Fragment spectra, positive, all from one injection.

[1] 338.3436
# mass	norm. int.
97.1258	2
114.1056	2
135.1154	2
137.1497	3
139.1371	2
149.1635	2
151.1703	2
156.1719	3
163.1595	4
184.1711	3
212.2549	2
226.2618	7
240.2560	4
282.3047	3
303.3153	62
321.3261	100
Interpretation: Composition C22H44NO+; not identified further. This scan alone may not settle the call. Much of the strong signal is not assigned to this ion. tR 13.6 min.

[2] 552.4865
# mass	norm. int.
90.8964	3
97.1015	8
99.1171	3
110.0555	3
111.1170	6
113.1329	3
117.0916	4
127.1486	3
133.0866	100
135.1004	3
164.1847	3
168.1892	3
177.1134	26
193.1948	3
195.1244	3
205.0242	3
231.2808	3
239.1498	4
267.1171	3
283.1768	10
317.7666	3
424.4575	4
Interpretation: Tentatively CCCCCCCCCCCCCCCCCCOCCOCCOCCOCCOCCOCCO or a related isomer (C30H62O7, [M+NH4]+). Likely class: Organooxygen compounds. Estimated probability 0.55. tR 13.3 min.
Peaks:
  97.1015 = C7H13+
  111.1170 = C8H15+
  283.1768 = C12H27O7+
Candidates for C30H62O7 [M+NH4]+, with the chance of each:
  CCCCCCCCCCCCCCCCCCOCCOCCOCCOCCOCCOCCO (55%)
  other (45%)

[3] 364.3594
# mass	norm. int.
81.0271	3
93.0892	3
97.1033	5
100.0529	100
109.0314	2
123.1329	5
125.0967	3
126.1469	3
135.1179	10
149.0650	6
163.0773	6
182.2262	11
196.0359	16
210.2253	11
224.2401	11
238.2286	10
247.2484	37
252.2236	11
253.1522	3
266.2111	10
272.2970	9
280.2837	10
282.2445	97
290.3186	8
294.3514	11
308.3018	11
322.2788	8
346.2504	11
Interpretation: Ion formula probably C24H46NO+. This scan alone may not settle the call. Much of the strong signal is not assigned to this ion. tR 13.5 min.

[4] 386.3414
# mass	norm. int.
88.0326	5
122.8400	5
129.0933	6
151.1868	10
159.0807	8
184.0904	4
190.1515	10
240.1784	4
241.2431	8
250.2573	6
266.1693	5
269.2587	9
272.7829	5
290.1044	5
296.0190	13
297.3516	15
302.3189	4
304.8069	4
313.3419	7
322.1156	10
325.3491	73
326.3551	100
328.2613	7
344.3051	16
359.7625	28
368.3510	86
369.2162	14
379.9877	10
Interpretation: Ion formula probably C24H45NNaO+. Another ion of the same compound would help confirm this. Much of the strong signal is not assigned to this ion. tR 13.1 min.

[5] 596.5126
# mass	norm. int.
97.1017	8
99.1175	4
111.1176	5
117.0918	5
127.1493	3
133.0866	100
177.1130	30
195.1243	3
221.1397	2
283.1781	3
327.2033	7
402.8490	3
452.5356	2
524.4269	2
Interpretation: Tentatively CCCCCCCCCCCCCCCCCCOCCOCCOCCOCCOCCOCCOCCO or a related isomer (C32H66O8, [M+NH4]+). Estimated probability 0.66. tR 13.0 min.
Peaks:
  97.1017 = C7H13+
  111.1176 = C8H15+
  117.0918 = C6H13O2+
  327.2033 = C14H31O8+
Candidates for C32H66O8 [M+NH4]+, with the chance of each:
  CCCCCCCCCCCCCCCCCCOCCOCCOCCOCCOCCOCCOCCO (66%)
  other (34%)

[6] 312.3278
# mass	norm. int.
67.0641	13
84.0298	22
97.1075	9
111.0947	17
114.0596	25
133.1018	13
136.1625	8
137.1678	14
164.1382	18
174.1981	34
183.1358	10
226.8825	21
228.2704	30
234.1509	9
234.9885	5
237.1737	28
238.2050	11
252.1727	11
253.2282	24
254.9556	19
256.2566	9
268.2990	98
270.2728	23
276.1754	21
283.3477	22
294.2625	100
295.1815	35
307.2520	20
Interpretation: Ion formula probably C20H42NO+. This scan alone may not settle the call. Much of the strong signal is not assigned to this ion. tR 13.3 min.

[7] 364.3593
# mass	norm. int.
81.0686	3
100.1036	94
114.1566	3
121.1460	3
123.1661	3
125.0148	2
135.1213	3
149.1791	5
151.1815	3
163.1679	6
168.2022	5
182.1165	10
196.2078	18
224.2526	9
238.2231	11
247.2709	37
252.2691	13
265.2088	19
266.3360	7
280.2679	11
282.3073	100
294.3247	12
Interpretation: Ion formula probably C24H46NO+. This scan alone may not settle the call. Much of the strong signal is not assigned to this ion. tR 13.0 min.

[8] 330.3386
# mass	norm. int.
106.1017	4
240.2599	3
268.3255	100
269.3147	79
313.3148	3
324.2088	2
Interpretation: Ion formula probably C20H44NO2+. This scan alone may not settle the call. Much of the strong signal is not assigned to this ion. tR 13.3 min.

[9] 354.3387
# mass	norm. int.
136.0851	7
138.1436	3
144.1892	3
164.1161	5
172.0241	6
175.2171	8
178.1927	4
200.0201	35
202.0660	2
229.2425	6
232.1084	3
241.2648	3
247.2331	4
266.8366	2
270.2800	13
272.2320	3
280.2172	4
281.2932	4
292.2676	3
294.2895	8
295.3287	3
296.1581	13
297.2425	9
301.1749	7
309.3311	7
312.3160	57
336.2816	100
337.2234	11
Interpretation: Ion formula probably C22H44NO2+. Much of the strong signal is not assigned to this ion. tR 13.5 min.

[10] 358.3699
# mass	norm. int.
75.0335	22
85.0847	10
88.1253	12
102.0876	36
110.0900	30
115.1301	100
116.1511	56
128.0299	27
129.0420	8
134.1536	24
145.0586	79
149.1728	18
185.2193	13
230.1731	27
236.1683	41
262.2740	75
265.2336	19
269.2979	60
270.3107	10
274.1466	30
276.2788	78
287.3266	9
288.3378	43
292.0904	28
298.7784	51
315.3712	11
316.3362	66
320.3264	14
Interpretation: Ion formula probably C22H48NO2+. Much of the strong signal is not assigned to this ion. tR 13.3 min.

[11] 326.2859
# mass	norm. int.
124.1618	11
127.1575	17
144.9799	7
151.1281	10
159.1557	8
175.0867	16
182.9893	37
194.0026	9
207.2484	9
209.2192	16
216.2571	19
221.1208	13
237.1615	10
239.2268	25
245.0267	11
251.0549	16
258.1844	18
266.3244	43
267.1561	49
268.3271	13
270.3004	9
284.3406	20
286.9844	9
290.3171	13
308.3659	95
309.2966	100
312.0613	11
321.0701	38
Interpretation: Ion formula probably C23H36N+. This scan alone may not settle the call. Much of the strong signal is not assigned to this ion. tR 13.4 min.

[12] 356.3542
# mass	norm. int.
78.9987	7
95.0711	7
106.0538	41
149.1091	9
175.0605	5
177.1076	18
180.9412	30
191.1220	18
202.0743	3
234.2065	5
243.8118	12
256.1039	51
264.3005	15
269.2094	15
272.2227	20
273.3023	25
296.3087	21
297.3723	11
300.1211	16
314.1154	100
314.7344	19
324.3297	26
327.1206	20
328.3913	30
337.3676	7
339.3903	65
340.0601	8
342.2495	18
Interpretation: Ion formula probably C22H46NO2+. Much of the strong signal is not assigned to this ion. tR 13.5 min.

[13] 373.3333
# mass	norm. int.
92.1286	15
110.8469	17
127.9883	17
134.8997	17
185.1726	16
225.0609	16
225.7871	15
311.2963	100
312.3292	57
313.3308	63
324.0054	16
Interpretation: Likely formula C22H44O4 ([M+H]+, ion C22H45O4+). tR 12.9 min.

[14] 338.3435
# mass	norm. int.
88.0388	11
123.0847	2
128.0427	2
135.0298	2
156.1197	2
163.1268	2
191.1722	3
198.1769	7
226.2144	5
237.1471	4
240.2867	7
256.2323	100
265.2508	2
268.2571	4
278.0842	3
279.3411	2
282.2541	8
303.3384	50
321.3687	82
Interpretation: Composition C22H44NO+; not identified further. This scan alone may not settle the call. Much of the strong signal is not assigned to this ion. tR 13.0 min.

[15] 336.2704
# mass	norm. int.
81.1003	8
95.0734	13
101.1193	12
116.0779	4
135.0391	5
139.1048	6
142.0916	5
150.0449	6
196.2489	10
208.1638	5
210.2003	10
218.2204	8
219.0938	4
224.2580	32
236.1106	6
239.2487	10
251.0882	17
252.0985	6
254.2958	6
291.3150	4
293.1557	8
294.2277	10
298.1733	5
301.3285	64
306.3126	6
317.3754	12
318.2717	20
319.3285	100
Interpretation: Ion formula probably C24H34N+. This scan alone may not settle the call. Much of the strong signal is not assigned to this ion. tR 13.3 min.

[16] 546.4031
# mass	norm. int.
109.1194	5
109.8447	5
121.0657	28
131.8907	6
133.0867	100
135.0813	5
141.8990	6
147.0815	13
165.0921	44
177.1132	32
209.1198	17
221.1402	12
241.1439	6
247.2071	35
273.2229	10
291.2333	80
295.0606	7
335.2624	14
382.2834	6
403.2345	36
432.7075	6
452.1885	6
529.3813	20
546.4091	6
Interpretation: Tentatively CCCCCCCCCc1ccc(OCCOCCOCCOCCOCCOCCOCCO)cc1 or a related isomer (C29H52O8, [M+NH4]+). Estimated probability 0.51. tR 13.5 min.
Peaks:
  121.0657 = C8H9O+
  135.0813 = C9H11O+
  147.0815 = C10H11O+
  165.0921 = C10H13O2+
  241.1439 = C13H21O4+
  247.2071 = C17H27O+
  273.2229 = C19H29O+
  291.2333 = C19H31O2+
  382.2834 = C18H40NO7+
  403.2345 = C20H35O8+
  546.4091 = C29H56NO8+ (precursor)
Candidates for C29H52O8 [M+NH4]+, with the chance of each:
  CCCCCCCCCc1ccc(OCCOCCOCCOCCOCCOCCOCCO)cc1 (21%)
  CCCCCCC(C)(C)c1ccc(OCCOCCOCCOCCOCCOCCOCCO)cc1 (17%)
  other (62%)

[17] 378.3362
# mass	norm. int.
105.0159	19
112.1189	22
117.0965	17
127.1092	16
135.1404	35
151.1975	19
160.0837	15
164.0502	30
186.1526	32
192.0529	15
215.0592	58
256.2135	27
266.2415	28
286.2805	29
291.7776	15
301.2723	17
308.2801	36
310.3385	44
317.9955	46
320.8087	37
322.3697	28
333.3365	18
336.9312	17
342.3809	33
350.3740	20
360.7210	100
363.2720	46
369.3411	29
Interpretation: Ion formula probably C22H45NNaO2+. Another ion of the same compound would help confirm this. Much of the strong signal is not assigned to this ion. tR 13.2 min.

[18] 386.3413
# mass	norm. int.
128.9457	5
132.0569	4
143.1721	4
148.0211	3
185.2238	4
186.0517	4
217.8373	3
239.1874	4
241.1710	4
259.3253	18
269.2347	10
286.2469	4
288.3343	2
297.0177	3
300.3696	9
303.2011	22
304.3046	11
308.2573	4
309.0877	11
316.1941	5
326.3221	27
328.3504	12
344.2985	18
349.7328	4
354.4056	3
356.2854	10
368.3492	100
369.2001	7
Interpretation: Ion formula probably C24H45NNaO+. Another ion of the same compound would help confirm this. Much of the strong signal is not assigned to this ion. tR 13.4 min.

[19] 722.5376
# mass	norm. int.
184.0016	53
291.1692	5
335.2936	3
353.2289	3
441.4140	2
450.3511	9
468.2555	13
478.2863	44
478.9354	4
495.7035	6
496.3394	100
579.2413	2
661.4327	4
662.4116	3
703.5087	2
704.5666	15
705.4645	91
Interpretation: Ion formula probably C38H77NO9P+. This scan alone may not settle the call. Much of the strong signal is not assigned to this ion. tR 13.2 min.

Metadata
Sample origin: Homo sapiens
Mass spectrometer: LTQ Orbitrap Velos
Study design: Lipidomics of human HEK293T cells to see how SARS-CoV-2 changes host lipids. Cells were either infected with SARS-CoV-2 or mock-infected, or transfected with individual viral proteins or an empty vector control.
This injection: time: 48 h; strain: HEK293T; material: cells
Project: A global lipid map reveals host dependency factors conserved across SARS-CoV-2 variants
